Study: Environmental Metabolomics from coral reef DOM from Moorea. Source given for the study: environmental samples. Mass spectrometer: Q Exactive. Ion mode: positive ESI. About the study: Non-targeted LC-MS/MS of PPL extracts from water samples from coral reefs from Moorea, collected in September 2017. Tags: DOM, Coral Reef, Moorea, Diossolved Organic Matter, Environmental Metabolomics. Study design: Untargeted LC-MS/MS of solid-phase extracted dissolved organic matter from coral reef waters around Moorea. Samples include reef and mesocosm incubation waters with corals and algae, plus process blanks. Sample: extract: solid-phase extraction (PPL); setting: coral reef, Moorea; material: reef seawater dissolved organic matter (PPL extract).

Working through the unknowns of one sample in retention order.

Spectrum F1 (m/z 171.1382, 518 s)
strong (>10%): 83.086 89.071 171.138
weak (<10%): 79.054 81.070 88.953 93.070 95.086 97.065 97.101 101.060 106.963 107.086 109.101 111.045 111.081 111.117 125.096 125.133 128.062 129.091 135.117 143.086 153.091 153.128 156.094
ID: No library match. No formula scored well. Small ions: 153.128 C10H17O+, 129.091 C7H13O2+, 125.133 C9H17+, 125.096 C8H13O+, 111.081 C7H11O+, 109.101 C8H13+, 101.060 C5H9O2+, 97.065 C6H9O+, 95.086 C7H11+, 83.086 C6H11+, 81.070 C6H9+.

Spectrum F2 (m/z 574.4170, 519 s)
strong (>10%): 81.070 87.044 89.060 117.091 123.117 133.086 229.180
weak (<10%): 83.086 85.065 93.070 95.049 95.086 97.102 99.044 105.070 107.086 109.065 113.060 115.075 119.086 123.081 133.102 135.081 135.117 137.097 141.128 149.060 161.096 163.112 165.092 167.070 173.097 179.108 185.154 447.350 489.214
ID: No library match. No formula scored well. Small ions: 165.092 C10H13O2+, 141.128 C9H17O+, 133.086 C6H13O3+, 123.117 C9H15+, 119.086 C9H11+, 117.091 C6H13O2+, 115.075 C6H11O2+, 109.065 C7H9O+, 99.044 C5H7O2+, 95.086 C7H11+, 95.049 C6H7O+, 89.060 C4H9O2+, 87.044 C4H7O2+, 81.070 C6H9+. Commonly read as 133.086 (polyethylene glycol unit), 89.060 (polyethylene glycol unit), though other structures fit.

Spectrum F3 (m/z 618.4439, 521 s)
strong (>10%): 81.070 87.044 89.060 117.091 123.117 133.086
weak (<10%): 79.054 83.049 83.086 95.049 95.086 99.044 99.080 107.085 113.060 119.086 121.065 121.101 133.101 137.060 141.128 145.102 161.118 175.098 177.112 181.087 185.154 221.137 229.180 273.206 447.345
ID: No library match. No formula scored well. Small ions: 141.128 C9H17O+, 133.086 C6H13O3+, 123.117 C9H15+, 117.091 C6H13O2+, 95.086 C7H11+, 89.060 C4H9O2+, 87.044 C4H7O2+, 83.086 C6H11+, 81.070 C6H9+. Commonly read as 133.086 (polyethylene glycol unit), 89.060 (polyethylene glycol unit), though other structures fit.

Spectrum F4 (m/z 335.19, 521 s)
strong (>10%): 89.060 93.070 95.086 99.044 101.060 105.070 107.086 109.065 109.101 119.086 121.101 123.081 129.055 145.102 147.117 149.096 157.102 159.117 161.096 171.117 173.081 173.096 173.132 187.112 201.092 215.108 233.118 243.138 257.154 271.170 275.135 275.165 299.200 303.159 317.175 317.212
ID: Reads as calcium adduct ion (CaC18H31O3+). Confidence 0.56.

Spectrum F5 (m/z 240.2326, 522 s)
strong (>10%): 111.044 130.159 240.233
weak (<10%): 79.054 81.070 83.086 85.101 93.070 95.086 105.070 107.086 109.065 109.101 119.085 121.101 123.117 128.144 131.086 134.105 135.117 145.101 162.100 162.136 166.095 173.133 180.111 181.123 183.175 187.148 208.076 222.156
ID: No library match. No formula scored well. Small ions: 130.159 C8H20N+, 128.144 C8H18N+, 109.101 C8H13+, 95.086 C7H11+, 81.070 C6H9+.

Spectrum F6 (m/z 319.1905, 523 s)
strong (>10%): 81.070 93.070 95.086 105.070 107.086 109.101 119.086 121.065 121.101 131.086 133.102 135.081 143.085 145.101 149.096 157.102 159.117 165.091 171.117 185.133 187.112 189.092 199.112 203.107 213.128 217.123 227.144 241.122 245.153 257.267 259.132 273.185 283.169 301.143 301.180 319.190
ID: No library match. No formula scored well. Small ions: 171.117 C13H15+, 165.091 C10H13O2+, 159.117 C12H15+, 157.102 C12H13+, 149.096 C10H13O+, 145.101 C11H13+, 143.085 C11H11+, 135.081 C9H11O+, 133.102 C10H13+, 131.086 C10H11+, 121.101 C9H13+, 121.065 C8H9O+, 119.086 C9H11+, 109.101 C8H13+, 107.086 C8H11+, 105.070 C8H9+, 95.086 C7H11+, 93.070 C7H9+, 81.070 C6H9+.

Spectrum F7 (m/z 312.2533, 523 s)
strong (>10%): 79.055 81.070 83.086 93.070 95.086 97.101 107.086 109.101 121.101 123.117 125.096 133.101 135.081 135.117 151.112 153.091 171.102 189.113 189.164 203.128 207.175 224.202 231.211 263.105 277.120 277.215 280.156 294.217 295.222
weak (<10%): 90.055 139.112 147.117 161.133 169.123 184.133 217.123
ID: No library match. No formula scored well. Small ions: 171.102 C9H15O3+, 169.123 C10H17O2+, 153.091 C9H13O2+, 151.112 C10H15O+, 139.112 C9H15O+, 135.117 C10H15+, 125.096 C8H13O+, 123.117 C9H15+, 121.101 C9H13+, 109.101 C8H13+, 107.086 C8H11+, 97.101 C7H13+, 95.086 C7H11+, 93.070 C7H9+, 90.055 C3H8NO2+, 83.086 C6H11+, 81.070 C6H9+, 79.055 C6H7+.

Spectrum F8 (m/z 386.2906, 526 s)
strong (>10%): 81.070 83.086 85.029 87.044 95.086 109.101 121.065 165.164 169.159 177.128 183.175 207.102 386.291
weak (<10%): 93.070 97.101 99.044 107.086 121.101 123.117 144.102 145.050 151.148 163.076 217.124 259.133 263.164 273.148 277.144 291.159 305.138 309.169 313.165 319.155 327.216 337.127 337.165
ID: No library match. No formula scored well. Small ions: 169.159 C11H21O+, 165.164 C12H21+, 151.148 C11H19+, 145.050 C6H9O4+, 144.102 C7H14NO2+, 123.117 C9H15+, 121.101 C9H13+, 121.065 C8H9O+, 109.101 C8H13+, 107.086 C8H11+, 99.044 C5H7O2+, 97.101 C7H13+, 95.086 C7H11+, 93.070 C7H9+, 87.044 C4H7O2+, 85.029 C4H5O2+, 83.086 C6H11+, 81.070 C6H9+.

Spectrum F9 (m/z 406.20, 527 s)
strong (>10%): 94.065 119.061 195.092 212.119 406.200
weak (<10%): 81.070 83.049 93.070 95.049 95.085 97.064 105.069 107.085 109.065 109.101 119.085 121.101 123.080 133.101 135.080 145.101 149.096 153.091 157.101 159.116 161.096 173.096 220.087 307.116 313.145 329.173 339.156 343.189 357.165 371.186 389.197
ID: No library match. No formula scored well. Small ions: 119.061 C7H7N2+, 94.065 C6H8N+.

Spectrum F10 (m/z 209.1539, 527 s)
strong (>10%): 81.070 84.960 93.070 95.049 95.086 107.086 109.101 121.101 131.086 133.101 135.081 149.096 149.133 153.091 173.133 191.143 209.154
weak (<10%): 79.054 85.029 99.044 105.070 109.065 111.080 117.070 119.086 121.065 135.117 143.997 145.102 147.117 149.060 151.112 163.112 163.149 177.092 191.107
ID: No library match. No formula scored well. Small ions: 163.149 C12H19+, 163.112 C11H15O+, 153.091 C9H13O2+, 151.112 C10H15O+, 149.133 C11H17+, 149.096 C10H13O+, 147.117 C11H15+, 135.117 C10H15+, 135.081 C9H11O+, 133.101 C10H13+, 121.101 C9H13+, 121.065 C8H9O+, 119.086 C9H11+, 111.080 C7H11O+, 109.101 C8H13+, 109.065 C7H9O+, 107.086 C8H11+, 105.070 C8H9+, 99.044 C5H7O2+, 95.086 C7H11+, 95.049 C6H7O+, 93.070 C7H9+, 85.029 C4H5O2+, 81.070 C6H9+, 79.054 C6H7+.

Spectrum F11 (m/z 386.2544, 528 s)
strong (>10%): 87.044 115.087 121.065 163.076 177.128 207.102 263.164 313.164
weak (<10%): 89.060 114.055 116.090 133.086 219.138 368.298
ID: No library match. No formula scored well. Small ions: 121.065 C8H9O+, 115.087 C5H11N2O+, 114.055 C5H8NO2+, 87.044 C4H7O2+.

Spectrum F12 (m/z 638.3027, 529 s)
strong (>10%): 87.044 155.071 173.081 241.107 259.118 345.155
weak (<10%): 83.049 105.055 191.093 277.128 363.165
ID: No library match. No formula scored well. Small ions: 173.081 C8H13O4+, 155.071 C8H11O3+, 87.044 C4H7O2+.

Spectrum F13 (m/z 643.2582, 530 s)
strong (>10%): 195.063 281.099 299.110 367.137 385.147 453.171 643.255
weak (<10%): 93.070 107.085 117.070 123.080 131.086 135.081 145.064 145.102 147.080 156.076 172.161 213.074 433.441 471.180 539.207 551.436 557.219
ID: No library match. No formula scored well. Small ions: 145.102 C11H13+, 135.081 C9H11O+, 131.086 C10H11+, 117.070 C9H9+, 107.085 C8H11+, 93.070 C7H9+.

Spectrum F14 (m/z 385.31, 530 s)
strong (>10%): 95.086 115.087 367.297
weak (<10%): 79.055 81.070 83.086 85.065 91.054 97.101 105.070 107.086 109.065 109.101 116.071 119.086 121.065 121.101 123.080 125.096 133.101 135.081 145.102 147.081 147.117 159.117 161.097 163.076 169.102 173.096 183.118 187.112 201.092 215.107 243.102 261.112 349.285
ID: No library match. No formula scored well. Small ions: 125.096 C8H13O+, 116.071 C5H10NO2+, 115.087 C5H11N2O+, 107.086 C8H11+, 97.101 C7H13+, 95.086 C7H11+, 81.070 C6H9+.

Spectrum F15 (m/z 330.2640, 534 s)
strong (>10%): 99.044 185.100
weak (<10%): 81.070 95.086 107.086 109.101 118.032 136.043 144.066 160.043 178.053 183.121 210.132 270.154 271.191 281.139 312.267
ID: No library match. No formula scored well. Small ions: 144.066 C6H10NO3+, 99.044 C5H7O2+.

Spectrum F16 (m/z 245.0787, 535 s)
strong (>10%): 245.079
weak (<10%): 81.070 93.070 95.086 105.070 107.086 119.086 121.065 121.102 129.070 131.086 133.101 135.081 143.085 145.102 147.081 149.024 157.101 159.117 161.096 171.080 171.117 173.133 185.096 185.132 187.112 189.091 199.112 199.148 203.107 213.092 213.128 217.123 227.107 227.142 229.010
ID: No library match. No formula scored well. Small ions: 161.096 C11H13O+, 157.101 C12H13+, 145.102 C11H13+, 143.085 C11H11+, 135.081 C9H11O+, 133.101 C10H13+, 131.086 C10H11+, 129.070 C10H9+, 121.102 C9H13+, 121.065 C8H9O+, 119.086 C9H11+, 107.086 C8H11+, 105.070 C8H9+, 95.086 C7H11+, 93.070 C7H9+, 81.070 C6H9+.
